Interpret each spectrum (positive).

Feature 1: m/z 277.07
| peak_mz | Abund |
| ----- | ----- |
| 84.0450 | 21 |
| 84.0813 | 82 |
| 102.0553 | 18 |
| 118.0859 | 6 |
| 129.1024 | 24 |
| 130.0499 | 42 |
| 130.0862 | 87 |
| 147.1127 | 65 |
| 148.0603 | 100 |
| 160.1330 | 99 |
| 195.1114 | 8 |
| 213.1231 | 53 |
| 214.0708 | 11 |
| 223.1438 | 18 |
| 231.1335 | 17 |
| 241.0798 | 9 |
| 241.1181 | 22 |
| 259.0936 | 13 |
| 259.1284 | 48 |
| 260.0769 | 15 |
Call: Fragments with one fitting formula: 130.0862 C6H12NO2+, 130.0499 C5H8NO3+, 129.1024 C6H13N2O+, 118.0859 C5H12NO2+, 102.0553 C4H8NO2+, 84.0813 C5H10N+, 84.0450 C4H6NO+. It comes off at 0.7 min.

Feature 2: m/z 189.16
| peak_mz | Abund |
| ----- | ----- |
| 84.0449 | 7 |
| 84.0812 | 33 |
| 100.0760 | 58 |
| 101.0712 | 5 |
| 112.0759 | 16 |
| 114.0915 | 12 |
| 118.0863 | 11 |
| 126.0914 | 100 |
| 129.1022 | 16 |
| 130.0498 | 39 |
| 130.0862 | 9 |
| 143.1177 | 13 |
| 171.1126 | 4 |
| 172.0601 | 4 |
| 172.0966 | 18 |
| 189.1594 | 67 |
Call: Fragments with one fitting formula: 143.1177 C7H15N2O+, 130.0862 C6H12NO2+, 129.1022 C6H13N2O+, 118.0863 C5H12NO2+, 114.0915 C6H12NO+, 101.0712 C4H9N2O+, 100.0760 C5H10NO+, 84.0812 C5H10N+. It comes off at 0.7 min.

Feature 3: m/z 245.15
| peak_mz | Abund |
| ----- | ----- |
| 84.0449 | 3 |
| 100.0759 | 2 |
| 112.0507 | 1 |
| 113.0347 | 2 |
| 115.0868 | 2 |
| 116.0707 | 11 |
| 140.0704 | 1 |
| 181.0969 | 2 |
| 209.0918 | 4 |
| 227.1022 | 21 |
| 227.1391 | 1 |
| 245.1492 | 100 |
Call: Fragments with one fitting formula: 116.0707 C5H10NO2+, 115.0868 C5H11N2O+, 113.0347 C4H5N2O2+, 100.0759 C5H10NO+, 84.0449 C4H6NO+. It comes off at 0.7 min.

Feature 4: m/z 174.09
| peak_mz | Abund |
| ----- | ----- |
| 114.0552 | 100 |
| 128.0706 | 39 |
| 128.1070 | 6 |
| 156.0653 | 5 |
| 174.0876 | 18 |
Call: Not annotated. It comes off at 0.7 min.

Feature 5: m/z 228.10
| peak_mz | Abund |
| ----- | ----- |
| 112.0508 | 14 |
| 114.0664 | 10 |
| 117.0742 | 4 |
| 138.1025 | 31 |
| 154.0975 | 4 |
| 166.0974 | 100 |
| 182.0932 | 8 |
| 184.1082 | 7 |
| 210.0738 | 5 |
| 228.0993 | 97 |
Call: Fragments with one fitting formula: 166.0974 C8H12N3O+, 138.1025 C7H12N3+, 114.0664 C4H8N3O+, 112.0508 C4H6N3O+. It comes off at 0.7 min.

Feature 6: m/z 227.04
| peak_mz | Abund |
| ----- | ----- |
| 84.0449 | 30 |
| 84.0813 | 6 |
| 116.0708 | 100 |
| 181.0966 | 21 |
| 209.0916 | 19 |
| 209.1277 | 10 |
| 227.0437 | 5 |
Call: No confident match or formula. It comes off at 0.7 min.

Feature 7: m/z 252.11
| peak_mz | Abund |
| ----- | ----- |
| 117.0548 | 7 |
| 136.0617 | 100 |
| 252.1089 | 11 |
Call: Fragments with one fitting formula: 136.0617 C5H6N5+, 117.0548 C5H9O3+. It comes off at 0.7 min.

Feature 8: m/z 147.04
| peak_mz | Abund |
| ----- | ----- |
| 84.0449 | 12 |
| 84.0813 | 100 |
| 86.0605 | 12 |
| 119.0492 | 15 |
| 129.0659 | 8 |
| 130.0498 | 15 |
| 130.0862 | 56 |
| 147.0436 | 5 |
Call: Fragments with one fitting formula: 84.0449 C4H6NO+. It comes off at 0.7 min.

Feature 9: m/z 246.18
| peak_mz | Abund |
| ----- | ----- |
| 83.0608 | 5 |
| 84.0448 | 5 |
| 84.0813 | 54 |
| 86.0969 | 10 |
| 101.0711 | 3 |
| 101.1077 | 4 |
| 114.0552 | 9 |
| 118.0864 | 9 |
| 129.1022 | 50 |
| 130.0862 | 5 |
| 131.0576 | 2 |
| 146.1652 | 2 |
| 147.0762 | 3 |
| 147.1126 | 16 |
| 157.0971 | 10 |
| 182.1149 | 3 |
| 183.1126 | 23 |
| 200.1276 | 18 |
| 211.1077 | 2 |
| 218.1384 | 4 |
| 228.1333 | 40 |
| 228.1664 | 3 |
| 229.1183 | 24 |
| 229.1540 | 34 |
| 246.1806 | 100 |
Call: Fragments with one fitting formula: 157.0971 C7H13N2O2+, 147.1126 C6H15N2O2+, 130.0862 C6H12NO2+, 129.1022 C6H13N2O+, 118.0864 C5H12NO2+, 114.0552 C5H8NO2+, 101.1077 C5H13N2+, 101.0711 C4H9N2O+, 86.0969 C5H12N+, 84.0813 C5H10N+, 84.0448 C4H6NO+, 83.0608 C4H7N2+. It comes off at 0.7 min.

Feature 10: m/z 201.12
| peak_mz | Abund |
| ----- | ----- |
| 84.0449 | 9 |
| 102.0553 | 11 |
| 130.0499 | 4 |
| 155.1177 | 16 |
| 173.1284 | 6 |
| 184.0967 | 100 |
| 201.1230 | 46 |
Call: Unassigned. It comes off at 0.8 min.

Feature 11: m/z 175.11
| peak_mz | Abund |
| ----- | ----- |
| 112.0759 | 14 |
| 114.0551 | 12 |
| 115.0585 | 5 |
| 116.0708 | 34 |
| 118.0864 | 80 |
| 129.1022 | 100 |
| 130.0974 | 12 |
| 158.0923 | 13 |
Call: Not annotated. It comes off at 0.8 min.

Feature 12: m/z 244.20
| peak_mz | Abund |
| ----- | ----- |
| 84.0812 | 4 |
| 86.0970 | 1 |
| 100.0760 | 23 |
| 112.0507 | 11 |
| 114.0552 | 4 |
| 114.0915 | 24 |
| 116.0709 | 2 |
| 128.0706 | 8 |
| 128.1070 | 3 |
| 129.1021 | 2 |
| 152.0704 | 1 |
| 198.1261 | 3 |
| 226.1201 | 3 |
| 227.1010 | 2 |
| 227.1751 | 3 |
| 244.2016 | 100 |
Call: Fragments with one fitting formula: 129.1021 C6H13N2O+, 128.1070 C7H14NO+, 128.0706 C6H10NO2+. It comes off at 0.8 min.

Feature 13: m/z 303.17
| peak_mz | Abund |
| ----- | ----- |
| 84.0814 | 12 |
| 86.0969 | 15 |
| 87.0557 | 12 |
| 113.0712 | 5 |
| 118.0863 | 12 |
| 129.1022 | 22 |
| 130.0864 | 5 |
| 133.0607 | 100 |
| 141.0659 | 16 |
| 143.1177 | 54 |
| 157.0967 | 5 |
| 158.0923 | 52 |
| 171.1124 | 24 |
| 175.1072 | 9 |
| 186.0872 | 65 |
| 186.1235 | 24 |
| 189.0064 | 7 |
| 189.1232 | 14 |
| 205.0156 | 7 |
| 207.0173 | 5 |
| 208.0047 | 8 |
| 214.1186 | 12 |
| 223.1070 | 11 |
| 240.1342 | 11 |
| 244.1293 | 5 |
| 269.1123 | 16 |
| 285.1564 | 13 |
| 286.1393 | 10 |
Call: Fragments with one fitting formula: 143.1177 C7H15N2O+, 141.0659 C6H9N2O2+, 130.0864 C6H12NO2+, 129.1022 C6H13N2O+, 118.0863 C5H12NO2+, 87.0557 C3H7N2O+, 86.0969 C5H12N+, 84.0814 C5H10N+. It comes off at 0.8 min.

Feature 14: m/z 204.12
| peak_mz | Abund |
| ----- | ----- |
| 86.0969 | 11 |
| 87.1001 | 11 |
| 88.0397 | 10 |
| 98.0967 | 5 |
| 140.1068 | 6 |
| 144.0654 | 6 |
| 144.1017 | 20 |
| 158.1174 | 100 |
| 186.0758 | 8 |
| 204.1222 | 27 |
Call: Fragments with one fitting formula: 144.0654 C6H10NO3+. It comes off at 0.8 min.

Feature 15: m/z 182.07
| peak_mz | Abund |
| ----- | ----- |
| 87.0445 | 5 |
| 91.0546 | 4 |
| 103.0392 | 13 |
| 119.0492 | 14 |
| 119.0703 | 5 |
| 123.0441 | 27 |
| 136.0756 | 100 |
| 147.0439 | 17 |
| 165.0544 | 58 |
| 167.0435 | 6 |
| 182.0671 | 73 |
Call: Fragments with one fitting formula: 136.0756 C8H10NO+, 123.0441 C7H7O2+, 87.0445 C4H7O2+. It comes off at 0.8 min.

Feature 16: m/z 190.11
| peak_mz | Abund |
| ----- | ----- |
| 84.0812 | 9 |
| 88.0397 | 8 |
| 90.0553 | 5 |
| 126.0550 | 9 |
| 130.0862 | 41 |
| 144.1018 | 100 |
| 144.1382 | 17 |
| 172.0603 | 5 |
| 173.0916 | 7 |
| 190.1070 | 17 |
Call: Fragments with one fitting formula: 84.0812 C5H10N+. It comes off at 0.8 min.

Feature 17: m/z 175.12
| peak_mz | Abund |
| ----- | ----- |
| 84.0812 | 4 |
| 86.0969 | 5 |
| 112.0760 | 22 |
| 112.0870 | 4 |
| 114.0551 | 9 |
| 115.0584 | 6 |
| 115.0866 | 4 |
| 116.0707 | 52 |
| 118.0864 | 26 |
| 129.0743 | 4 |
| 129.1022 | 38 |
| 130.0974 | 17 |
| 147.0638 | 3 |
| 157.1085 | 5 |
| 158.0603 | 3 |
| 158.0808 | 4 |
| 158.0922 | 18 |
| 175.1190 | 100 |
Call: Fragments with one fitting formula: 158.0922 C6H12N3O2+, 157.1085 C6H13N4O+, 130.0974 C5H12N3O+, 129.1022 C6H13N2O+, 118.0864 C5H12NO2+, 116.0707 C5H10NO2+, 115.0866 C5H11N2O+, 114.0551 C5H8NO2+, 112.0870 C5H10N3+, 86.0969 C5H12N+, 84.0812 C5H10N+. It comes off at 0.8 min.

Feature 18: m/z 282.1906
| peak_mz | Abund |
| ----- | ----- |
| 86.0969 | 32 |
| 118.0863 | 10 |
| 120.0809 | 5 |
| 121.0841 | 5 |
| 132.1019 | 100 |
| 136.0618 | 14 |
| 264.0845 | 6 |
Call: Fragments with one fitting formula: 136.0618 C5H6N5+, 132.1019 C6H14NO2+, 118.0863 C5H12NO2+, 86.0969 C5H12N+. It comes off at 0.8 min.

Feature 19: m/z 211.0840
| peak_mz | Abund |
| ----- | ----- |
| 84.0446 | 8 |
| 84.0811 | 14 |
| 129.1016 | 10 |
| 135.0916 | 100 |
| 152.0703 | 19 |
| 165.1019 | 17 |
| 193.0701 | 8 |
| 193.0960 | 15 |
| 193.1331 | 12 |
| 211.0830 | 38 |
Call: Fragments with one fitting formula: 152.0703 C8H10NO2+, 135.0916 C8H11N2+, 84.0811 C5H10N+, 84.0446 C4H6NO+. It comes off at 0.9 min.

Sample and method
Organism: Homo sapiens
Acquired on: Q Exactive
Method: Q Exactive
Material: feces
Project: AMG SeedGrant
Repository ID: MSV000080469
